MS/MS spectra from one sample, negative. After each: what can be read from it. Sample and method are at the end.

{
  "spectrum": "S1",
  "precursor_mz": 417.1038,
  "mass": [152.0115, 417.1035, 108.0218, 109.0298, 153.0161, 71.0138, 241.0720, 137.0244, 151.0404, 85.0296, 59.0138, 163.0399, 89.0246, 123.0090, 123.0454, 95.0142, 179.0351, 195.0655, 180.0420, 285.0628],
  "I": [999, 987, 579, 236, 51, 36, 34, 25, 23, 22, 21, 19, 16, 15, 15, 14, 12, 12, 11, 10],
  "ion": ["C7H4O4-•", "C17H21O12- precursor", "C6H4O2-•", "C6H5O2-", "", "", "", "", "", "", "", "", "", "", "", "", "", "", "", ""]
}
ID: [M-H]- of C17H22O12; a weak lead is O=C(O)c1cc(OC2OCC(O)C(O)C2OC2OCC(O)(CO)C2O)ccc1O or something close to it. Likely class: Organooxygen compounds. Collision energy 27.5.
Structure candidates for C17H22O12 [M-H]-, most likely first: O=C(O)c1cc(OC2OCC(O)C(O)C2OC2OCC(O)(CO)C2O)ccc1O (30%); something else (70%)

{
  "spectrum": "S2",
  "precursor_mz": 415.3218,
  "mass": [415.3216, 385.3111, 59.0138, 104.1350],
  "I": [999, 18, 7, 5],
  "ion": ["C27H43O3- precursor", "C26H41O2- (CH2O lost)", "C2H3O2-", ""]
}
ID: Likely formula C27H44O3 ([M-H]-, ion C27H43O3-). Likely class: Steroids and steroid derivatives. Collision energy 27.5.

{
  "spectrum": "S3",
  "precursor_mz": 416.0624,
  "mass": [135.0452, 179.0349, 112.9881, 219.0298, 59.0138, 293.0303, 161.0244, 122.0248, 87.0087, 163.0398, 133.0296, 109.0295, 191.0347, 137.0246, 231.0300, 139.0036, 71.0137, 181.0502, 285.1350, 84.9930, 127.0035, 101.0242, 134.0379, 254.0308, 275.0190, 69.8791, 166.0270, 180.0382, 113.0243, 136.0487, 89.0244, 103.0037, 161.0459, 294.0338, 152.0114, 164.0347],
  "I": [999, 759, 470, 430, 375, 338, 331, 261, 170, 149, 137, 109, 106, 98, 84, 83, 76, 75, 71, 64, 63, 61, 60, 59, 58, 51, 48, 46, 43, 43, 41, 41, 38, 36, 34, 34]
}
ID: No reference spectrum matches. Candidate ion formulas, none certain: C17H16F2NO7S- (score 0.20, explains 97%). Low-mass fragments fit 122.0248 C6H4NO2-, 109.0295 C6H5O2-, 101.0242 C4H5O3-, 87.0087 C3H3O3-, 71.0137 C3H3O2-, 59.0138 C2H3O2-. Collision energy 27.5.

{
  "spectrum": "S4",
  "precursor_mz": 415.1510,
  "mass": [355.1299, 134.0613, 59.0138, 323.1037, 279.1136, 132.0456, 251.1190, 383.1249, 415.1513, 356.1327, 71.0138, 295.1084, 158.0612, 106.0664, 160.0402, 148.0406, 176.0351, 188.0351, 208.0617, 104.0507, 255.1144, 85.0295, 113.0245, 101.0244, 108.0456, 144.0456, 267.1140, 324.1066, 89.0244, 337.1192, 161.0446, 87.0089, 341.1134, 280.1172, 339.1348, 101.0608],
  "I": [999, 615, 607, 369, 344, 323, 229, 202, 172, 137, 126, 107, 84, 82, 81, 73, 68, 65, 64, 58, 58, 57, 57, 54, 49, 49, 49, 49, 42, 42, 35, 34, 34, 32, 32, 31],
  "ion": ["", "C8H8NO-", "C2H3O2-", "C18H15N2O4- (C3H8O3 lost)", "", "C8H6NO-", "C16H15N2O- (C5H8O6 lost)", "C20H19N2O6- (CH4O lost)", "C21H23N2O7- precursor", "", "C3H3O2-", "", "C10H8NO-", "C7H8N-", "C9H6NO2-", "C8H6NO2-", "C9H6NO3-", "C10H6NO3-", "C10H10NO4-", "C7H6N-", "C15H15N2O2- (C6H8O5 lost)", "C4H5O2-", "C5H5O3-", "C4H5O3-", "C6H6NO-", "C9H6NO-", "C16H15N2O2- (C5H8O5 lost)", "", "C3H5O3-", "", "", "", "", "", "", ""]
}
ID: The ion is C21H23N2O7-. Collision energy 27.5.

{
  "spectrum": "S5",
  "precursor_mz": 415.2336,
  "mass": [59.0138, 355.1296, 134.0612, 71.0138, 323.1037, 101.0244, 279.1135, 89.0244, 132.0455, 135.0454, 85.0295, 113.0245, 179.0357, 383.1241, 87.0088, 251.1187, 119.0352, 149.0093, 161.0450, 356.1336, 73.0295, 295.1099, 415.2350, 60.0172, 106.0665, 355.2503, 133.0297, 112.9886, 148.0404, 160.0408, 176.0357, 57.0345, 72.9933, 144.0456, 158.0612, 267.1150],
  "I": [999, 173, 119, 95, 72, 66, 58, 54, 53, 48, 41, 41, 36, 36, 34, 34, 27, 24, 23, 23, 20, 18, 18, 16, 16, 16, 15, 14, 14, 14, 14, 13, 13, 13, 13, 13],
  "ion": ["C2H3O2-", "", "", "C3H3O2-", "", "C4H5O3-", "", "C3H5O3-", "", "C8H7O2-", "C4H5O2-", "C5H5O3-", "", "", "", "", "", "", "", "", "", "", "C21H35O8- precursor", "", "", "", "", "", "", "", "", "", "", "", "", ""]
}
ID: Likely formula C21H36O8 ([M-H]-, ion C21H35O8-). Collision energy 27.5.

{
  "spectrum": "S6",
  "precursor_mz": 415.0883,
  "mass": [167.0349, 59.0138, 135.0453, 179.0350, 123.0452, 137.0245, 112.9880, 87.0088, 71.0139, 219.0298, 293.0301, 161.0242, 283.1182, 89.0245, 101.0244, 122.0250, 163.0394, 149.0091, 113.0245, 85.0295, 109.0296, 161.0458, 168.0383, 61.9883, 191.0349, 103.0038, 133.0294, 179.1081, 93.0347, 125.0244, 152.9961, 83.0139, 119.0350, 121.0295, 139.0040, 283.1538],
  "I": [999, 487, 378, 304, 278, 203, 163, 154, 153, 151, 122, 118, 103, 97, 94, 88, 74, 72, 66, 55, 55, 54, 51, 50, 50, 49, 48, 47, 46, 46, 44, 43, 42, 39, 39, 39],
  "ion": ["C8H7O4-", "C2H3O2-", "C8H7O2-", "C9H7O4-", "C7H7O2-", "C7H5O3-", "C4HO4-", "C3H3O3-", "C3H3O2-", "C11H7O5- (C6H12O7 lost)", "", "C9H5O3-", "", "C3H5O3-", "C4H5O3-", "", "", "C4H5O6-", "C5H5O3-", "C4H5O2-", "C6H5O2-", "C6H9O5-", "", "", "C10H7O4-", "C3H3O4-", "C8H5O2-", "C11H15O2-", "C6H5O-", "C6H5O3-", "", "C4H3O2-", "C4H7O4-", "", "", ""]
}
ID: Likely formula C17H20O12 ([M-H]-, ion C17H19O12-). Collision energy 27.5.

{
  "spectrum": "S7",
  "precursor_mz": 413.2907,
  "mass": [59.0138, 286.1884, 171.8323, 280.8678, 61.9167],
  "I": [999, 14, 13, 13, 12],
  "ion": ["C2H3O2-", "", "", "", ""]
}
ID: Likely formula C23H42O6 ([M-H]-, ion C23H41O6-). Collision energy 27.5.

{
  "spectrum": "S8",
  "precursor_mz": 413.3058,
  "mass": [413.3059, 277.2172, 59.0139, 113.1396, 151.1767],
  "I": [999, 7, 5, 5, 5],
  "ion": ["C27H41O3- precursor", "C18H29O2- (C9H12O lost)", "C2H3O2-", "", ""]
}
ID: Ion formula probably C27H41O3-. Collision energy 27.5.

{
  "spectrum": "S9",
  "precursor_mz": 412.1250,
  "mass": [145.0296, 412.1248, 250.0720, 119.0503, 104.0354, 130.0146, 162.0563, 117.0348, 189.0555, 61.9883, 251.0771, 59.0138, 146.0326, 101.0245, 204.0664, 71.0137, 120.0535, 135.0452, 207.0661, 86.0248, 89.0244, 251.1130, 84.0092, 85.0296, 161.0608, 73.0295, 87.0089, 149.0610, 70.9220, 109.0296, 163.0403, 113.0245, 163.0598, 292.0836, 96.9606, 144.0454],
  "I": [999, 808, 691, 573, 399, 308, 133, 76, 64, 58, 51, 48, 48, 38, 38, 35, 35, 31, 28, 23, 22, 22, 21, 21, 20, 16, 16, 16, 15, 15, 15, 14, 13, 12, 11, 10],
  "ion": ["C9H5O2-", "C18H22NO10- precursor", "C12H12NO5- (C6H10O5 lost)", "C8H7O-", "C3H6NO3-", "C4H4NO4-", "C9H8NO2-", "C8H5O-", "C11H9O3-", "", "", "C2H3O2-", "", "", "", "", "", "", "", "", "", "", "", "", "", "", "", "", "", "", "", "", "", "", "", ""]
}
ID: Likely formula C18H23NO10 ([M-H]-, ion C18H22NO10-). Collision energy 27.5.

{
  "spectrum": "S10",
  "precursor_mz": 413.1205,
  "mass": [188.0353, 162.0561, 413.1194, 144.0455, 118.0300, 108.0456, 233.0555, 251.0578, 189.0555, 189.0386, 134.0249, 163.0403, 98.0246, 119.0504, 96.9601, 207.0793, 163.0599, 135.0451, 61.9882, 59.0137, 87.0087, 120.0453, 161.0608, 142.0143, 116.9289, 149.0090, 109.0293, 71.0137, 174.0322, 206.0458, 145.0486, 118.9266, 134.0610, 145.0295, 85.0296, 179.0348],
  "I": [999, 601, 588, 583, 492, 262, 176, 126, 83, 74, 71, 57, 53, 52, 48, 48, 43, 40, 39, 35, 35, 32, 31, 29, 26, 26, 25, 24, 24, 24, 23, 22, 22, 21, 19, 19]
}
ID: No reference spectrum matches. Formula: undetermined. Low-mass fragments fit 144.0455 C9H6NO-, 108.0456 C6H6NO-, 98.0246 C4H4NO2-. Collision energy 27.5.

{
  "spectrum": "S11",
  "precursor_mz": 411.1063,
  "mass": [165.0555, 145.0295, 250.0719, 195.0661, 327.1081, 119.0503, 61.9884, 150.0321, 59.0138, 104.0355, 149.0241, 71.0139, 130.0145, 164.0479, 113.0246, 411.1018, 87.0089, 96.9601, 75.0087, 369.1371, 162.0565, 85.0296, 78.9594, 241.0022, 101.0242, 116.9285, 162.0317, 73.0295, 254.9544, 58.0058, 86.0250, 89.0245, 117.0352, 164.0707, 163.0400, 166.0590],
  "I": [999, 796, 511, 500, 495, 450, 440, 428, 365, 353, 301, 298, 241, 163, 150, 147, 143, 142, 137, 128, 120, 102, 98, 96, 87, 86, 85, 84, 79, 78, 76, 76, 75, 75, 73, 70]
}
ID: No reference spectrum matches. Formula: undetermined. Low-mass fragments fit 113.0246 C5H5O3-, 104.0355 C3H6NO3-, 101.0242 C4H5O3-, 89.0245 C3H5O3-, 87.0089 C3H3O3-, 86.0250 C3H4NO2-, 85.0296 C4H5O2-, 75.0087 C2H3O3-, 73.0295 C3H5O2-, 71.0139 C3H3O2-, 59.0138 C2H3O2-. Possible markers: 113.0246 (hexuronic acid or hexose fragment). Collision energy 27.5.

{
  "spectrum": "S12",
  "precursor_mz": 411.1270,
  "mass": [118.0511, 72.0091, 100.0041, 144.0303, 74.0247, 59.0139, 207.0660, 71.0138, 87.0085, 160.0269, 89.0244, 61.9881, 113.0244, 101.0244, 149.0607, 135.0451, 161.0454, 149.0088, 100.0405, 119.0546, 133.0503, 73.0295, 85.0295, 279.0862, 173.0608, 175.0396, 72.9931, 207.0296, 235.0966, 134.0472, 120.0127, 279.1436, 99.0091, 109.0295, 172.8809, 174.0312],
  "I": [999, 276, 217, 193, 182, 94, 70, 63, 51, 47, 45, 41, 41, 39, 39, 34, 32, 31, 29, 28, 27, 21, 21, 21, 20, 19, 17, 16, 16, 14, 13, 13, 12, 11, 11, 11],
  "ion": ["C4H8NO3- (piece *NC(C(=O)O)C(C)O)", "C2H2NO2-", "C3H2NO3-", "C5H6NO4- (piece *C(=O)NC(C(=O)O)C(C)O)", "C2H4NO2- glycinate", "C2H3O2- acetate or sugar cross-ring ion", "C11H11O4-", "C3H3O2-", "C3H3O3-", "", "C3H5O3-", "", "C5H5O3-", "", "", "", "", "", "", "", "", "", "", "", "", "", "", "", "", "", "", "", "", "", "", ""]
}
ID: [M-H]- of C15H20N6O8, probably N6-Threonylcarbamoyladenosine, CC(O)C(NC(=O)Nc1ncnc2c1ncn2C1OC(CO)C(O)C1O)C(=O)O. Collision energy 27.5.
Structure candidates for C15H20N6O8 [M-H]-, most likely first: N6-Threonylcarbamoyladenosine, CC(O)C(NC(=O)Nc1ncnc2c1ncn2C1OC(CO)C(O)C1O)C(=O)O (83%); something else (17%)

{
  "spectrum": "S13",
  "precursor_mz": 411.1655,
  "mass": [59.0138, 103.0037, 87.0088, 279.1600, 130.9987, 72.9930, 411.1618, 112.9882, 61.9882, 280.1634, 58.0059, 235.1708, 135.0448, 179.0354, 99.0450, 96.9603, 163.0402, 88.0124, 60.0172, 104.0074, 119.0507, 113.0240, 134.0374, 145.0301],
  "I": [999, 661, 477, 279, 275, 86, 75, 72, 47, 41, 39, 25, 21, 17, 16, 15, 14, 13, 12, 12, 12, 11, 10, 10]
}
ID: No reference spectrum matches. Formula: undetermined. Low-mass fragments fit 103.0037 C3H3O4-, 87.0088 C3H3O3-, 72.9930 C2HO3-, 59.0138 C2H3O2-. Collision energy 27.5.

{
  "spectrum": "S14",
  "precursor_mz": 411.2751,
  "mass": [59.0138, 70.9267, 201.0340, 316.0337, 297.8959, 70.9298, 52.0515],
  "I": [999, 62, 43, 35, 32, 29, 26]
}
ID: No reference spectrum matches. Candidate ion formulas, none certain: C23H39O6- (score 0.72, explains 46%). If right, neutral C23H40O6, [M-H]-. Low-mass fragments fit 59.0138 C2H3O2-. Collision energy 27.5.

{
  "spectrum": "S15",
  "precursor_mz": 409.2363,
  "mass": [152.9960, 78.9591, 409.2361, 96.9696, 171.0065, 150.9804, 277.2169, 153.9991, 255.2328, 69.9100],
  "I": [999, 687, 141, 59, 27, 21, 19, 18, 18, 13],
  "ion": ["C3H6O5P-", "O3P-", "C19H38O7P- precursor", "H2O4P-", "", "", "", "", "", ""]
}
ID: Probably LPA 16:0, C19H39O7P, as [M-H]-. Collision energy 27.5.

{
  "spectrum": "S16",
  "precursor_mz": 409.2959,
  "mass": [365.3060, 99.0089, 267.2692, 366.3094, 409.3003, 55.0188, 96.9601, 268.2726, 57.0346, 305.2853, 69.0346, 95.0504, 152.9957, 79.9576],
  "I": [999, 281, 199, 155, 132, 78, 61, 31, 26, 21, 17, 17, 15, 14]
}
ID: Likely formula C24H42O5 ([M-H]-, ion C24H41O5-). Collision energy 27.5.

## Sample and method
Source given for the study: Pterocarpus macrocarpus
Acquired on: Q Exactive
Title: Reference metabolome of Pterocarpus macrocarpus, several tissues, redundant spectra removed
